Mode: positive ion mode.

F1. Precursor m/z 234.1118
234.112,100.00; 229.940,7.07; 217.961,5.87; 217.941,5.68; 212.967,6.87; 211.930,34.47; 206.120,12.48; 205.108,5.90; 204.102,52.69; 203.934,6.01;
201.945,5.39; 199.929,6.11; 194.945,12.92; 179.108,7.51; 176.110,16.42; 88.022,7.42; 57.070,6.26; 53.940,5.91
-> Best ion formula, uncertain: C13H16NO3+. The call may need more than this one scan. RT 75 s.

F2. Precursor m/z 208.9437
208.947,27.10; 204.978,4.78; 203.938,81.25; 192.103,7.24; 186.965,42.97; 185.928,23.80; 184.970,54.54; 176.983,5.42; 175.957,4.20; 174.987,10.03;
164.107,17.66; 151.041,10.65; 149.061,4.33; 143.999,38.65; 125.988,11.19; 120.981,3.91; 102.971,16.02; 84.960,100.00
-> Likely inorganic or metal-containing ion. RT 75 s.

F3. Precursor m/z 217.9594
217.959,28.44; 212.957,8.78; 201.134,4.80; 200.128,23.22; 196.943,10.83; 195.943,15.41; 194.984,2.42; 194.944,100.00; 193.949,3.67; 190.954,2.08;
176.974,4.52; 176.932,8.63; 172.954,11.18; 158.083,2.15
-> Likely inorganic or metal-containing ion. RT 75 s.

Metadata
MS platform: Q Exactive
Preparation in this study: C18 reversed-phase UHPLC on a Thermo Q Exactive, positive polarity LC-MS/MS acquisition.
Sample: run type: standard; method: C18 RP-UHPLC, positive mode, Q Exactive
Data set: ONR HumanStudy
